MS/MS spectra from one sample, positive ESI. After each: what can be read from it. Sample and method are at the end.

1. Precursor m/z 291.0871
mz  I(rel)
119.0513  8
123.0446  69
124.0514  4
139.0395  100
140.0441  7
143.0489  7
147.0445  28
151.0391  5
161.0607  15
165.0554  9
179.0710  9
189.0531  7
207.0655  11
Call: [M+H]+ of C15H14O6, probably epicatechin, Oc1cc(O)c2c(c1)OC(c1ccc(O)c(O)c1)C(O)C2. Likely class: Flavonoids. It comes off at 1.6 min.
Possible structures for C15H14O6 [M+H]+ (probability): epicatechin, Oc1cc(O)c2c(c1)OC(c1ccc(O)c(O)c1)C(O)C2: 0.82 | other: 0.18
Assigned peaks: 119.0513 C8H7O+ | 123.0446 C7H7O2+ | 139.0395 C7H7O3+ | 143.0489 C10H7O+ | 147.0445 C9H7O2+ | 151.0391 C8H7O3+ | 161.0607 C10H9O2+ | 165.0554 C9H9O3+ | 179.0710 C10H11O3+ | 207.0655 C11H11O4+ (C4H4O2 lost)

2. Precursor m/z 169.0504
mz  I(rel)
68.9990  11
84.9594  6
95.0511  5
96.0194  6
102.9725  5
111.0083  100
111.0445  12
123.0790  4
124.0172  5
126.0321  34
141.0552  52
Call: [M+H]+ of C8H8O4; best candidate, uncertain: 2,6-Dimethoxyquinone, COC1=CC(=O)C=C(OC)C1=O. Likely class: Organooxygen compounds. It comes off at 1.7 min.
Possible structures for C8H8O4 [M+H]+ (probability): 2,6-Dimethoxyquinone, COC1=CC(=O)C=C(OC)C1=O: 0.60 | 2,5-Dimethoxy-1,4-benzoquinone, COC1=CC(=O)C(OC)=CC1=O: 0.14 | 4,5-dimethoxycyclohexa-3,5-diene-1,2-dione, COC1=CC(=O)C(=O)C=C1OC: 0.05 | 3,5-dimethoxycyclohexa-3,5-diene-1,2-dione, COC1=CC(=O)C(=O)C(OC)=C1: 0.04 | other: 0.17
Assigned peaks: 68.9990 C3HO2+ | 95.0511 C6H7O+ (C2H2O3 lost) | 111.0083 C5H3O3+ (C3H6O lost) | 111.0445 C6H7O2+ (C2H2O2 lost) | 141.0552 C7H9O3+ (CO lost)

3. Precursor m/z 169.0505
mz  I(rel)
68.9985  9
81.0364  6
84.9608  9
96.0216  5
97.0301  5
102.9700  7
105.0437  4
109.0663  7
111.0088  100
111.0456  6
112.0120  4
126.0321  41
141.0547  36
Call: [M+H]+ of C8H8O4; best candidate, uncertain: 2,6-Dimethoxyquinone, COC1=CC(=O)C=C(OC)C1=O. Likely class: Organooxygen compounds. It comes off at 1.7 min.
Possible structures for C8H8O4 [M+H]+ (probability): 2,6-Dimethoxyquinone, COC1=CC(=O)C=C(OC)C1=O: 0.59 | 2,5-Dimethoxy-1,4-benzoquinone, COC1=CC(=O)C(OC)=CC1=O: 0.14 | 4,5-dimethoxycyclohexa-3,5-diene-1,2-dione, COC1=CC(=O)C(=O)C=C1OC: 0.05 | 3,5-dimethoxycyclohexa-3,5-diene-1,2-dione, COC1=CC(=O)C(=O)C(OC)=C1: 0.04 | other: 0.18
Assigned peaks: 68.9985 C3HO2+ | 97.0301 C5H5O2+ (C3H4O2 lost) | 111.0088 C5H3O3+ (C3H6O lost) | 111.0456 C6H7O2+ (C2H2O2 lost) | 141.0547 C7H9O3+ (CO lost)

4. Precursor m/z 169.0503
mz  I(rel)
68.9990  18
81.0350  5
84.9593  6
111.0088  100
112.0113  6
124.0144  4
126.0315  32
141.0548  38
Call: [M+H]+ of C8H8O4; best candidate, uncertain: 2,6-Dimethoxyquinone, COC1=CC(=O)C=C(OC)C1=O. Likely class: Organooxygen compounds. It comes off at 1.8 min.
Possible structures for C8H8O4 [M+H]+ (probability): 2,6-Dimethoxyquinone, COC1=CC(=O)C=C(OC)C1=O: 0.60 | 2,5-Dimethoxy-1,4-benzoquinone, COC1=CC(=O)C(OC)=CC1=O: 0.14 | 4,5-dimethoxycyclohexa-3,5-diene-1,2-dione, COC1=CC(=O)C(=O)C=C1OC: 0.05 | 3,5-dimethoxycyclohexa-3,5-diene-1,2-dione, COC1=CC(=O)C(=O)C(OC)=C1: 0.04 | other: 0.17
Assigned peaks: 68.9990 C3HO2+ | 81.0350 C5H5O+ (C3H4O3 lost) | 111.0088 C5H3O3+ (C3H6O lost) | 141.0548 C7H9O3+ (CO lost)

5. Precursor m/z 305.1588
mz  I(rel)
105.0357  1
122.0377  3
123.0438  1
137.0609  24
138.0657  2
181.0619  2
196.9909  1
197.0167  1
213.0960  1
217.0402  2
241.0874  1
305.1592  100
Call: [M+Na]+ of C12H26O7, probably Hexaethylene glycol, OCCOCCOCCOCCOCCOCCO. Another ion of the same compound would help confirm this. It comes off at 2.0 min.
Assigned peaks: 105.0357 C7H5O+ | 137.0609 C8H9O2+ | 213.0960 C7H17O7+ (C5H9Na lost) | 305.1592 C12H26NaO7+ (precursor)

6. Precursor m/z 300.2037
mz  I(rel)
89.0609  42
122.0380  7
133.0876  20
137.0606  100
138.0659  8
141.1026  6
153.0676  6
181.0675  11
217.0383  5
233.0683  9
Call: [M+NH4]+ of C12H26O7, probably Hexaethylene glycol, OCCOCCOCCOCCOCCOCCO. This scan alone may not settle the call. It comes off at 2.1 min.
Possible structures for C12H26O7 [M+NH4]+ (probability): Hexaethylene glycol, OCCOCCOCCOCCOCCOCCO: 0.75 | other: 0.25
Assigned peaks: 89.0609 C4H9O2+ from *CCOCCO | 133.0876 C6H13O3+ from *CCOCCOCCO | 137.0606 C8H9O2+

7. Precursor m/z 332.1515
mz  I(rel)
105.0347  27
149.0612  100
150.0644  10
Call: [M+NH4]+ of C18H18O5; best candidate, uncertain: Diethylene glycol dibenzoate, O=C(OCCOCCOC(=O)c1ccccc1)c1ccccc1. Another ion of the same compound would help confirm this. It comes off at 2.2 min.
Assigned peaks: 105.0347 C7H5O+ | 149.0612 C9H9O2+

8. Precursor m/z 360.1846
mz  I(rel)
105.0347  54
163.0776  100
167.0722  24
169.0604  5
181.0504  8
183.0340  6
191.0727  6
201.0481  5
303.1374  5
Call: Ion formula probably C20H26NO5+. This scan alone may not settle the call. It comes off at 2.4 min.
Assigned peaks: 105.0347 C7H5O+ | 163.0776 C10H11O2+ | 167.0722 C9H11O3+ | 181.0504 C9H9O4+ | 191.0727 C11H11O3+

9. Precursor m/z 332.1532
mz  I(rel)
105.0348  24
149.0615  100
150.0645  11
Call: Ion formula probably C18H22NO5+. Another ion of the same compound would help confirm this. It comes off at 2.5 min.
Assigned peaks: 105.0348 C7H5O+ | 149.0615 C9H9O2+

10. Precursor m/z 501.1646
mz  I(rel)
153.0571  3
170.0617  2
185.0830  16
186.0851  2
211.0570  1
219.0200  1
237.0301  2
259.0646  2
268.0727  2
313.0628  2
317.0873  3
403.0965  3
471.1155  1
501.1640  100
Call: Ion formula probably C20H30NaO13+. This scan alone may not settle the call. It comes off at 2.5 min.
Assigned peaks: 153.0571 C8H9O3+ | 185.0830 C9H13O4+ | 471.1155 C18H24NaO13+ (C2H6 lost) | 501.1640 C20H30NaO13+ (precursor)

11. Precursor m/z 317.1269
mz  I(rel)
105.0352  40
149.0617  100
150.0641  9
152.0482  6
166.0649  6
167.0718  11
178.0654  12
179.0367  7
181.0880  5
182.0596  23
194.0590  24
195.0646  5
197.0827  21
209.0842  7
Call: Likely formula C14H20O8 ([M+H]+, ion C14H21O8+). This scan alone may not settle the call. It comes off at 2.5 min.
Assigned peaks: 105.0352 C7H5O+ | 149.0617 C9H9O2+ | 167.0718 C9H11O3+ | 181.0880 C10H13O3+ | 197.0827 C10H13O4+ | 209.0842 C11H13O4+

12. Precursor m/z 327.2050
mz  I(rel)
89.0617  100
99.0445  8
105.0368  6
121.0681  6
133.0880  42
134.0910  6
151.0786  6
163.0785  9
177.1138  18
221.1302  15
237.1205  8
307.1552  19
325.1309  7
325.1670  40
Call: Ion formula probably C15H27N4O4+. This scan alone may not settle the call. It comes off at 2.6 min.
Assigned peaks: 99.0445 C5H7O2+ | 221.1302 C12H17N2O2+

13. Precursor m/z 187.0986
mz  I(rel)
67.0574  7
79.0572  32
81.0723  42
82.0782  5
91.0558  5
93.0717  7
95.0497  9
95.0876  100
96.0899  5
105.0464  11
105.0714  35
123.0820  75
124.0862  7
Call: Likely formula C9H14O4 ([M+H]+, ion C9H15O4+). This scan alone may not settle the call. It comes off at 2.6 min.
Assigned peaks: 91.0558 C7H7+ (C2H8O4 lost) | 93.0717 C7H9+ (C2H6O4 lost) | 95.0497 C6H7O+ (C3H8O3 lost) | 95.0876 C7H11+ (C2H4O4 lost) | 105.0714 C8H9+ (CH6O4 lost) | 123.0820 C8H11O+ (CH2O2 + H2O lost)

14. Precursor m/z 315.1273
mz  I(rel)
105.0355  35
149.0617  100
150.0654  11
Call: [M+H]+ of C18H18O5; probably Diethylene glycol dibenzoate, O=C(OCCOCCOC(=O)c1ccccc1)c1ccccc1 or a near isomer. It comes off at 2.7 min.
Possible structures for C18H18O5 [M+H]+ (probability): Diethylene glycol dibenzoate, O=C(OCCOCCOC(=O)c1ccccc1)c1ccccc1: 0.48 | other: 0.52
Assigned peaks: 105.0355 C7H5O+ | 149.0617 C9H9O2+

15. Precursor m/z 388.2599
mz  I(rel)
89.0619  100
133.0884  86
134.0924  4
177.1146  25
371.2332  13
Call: Ion formula probably C17H34N5O5+. The call may need more than this one scan. It comes off at 2.8 min.
Assigned peaks: 371.2332 C17H31N4O5+ (NH3 lost)

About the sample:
Species: Homo sapiens
Mass spectrometer: maXis
Preparation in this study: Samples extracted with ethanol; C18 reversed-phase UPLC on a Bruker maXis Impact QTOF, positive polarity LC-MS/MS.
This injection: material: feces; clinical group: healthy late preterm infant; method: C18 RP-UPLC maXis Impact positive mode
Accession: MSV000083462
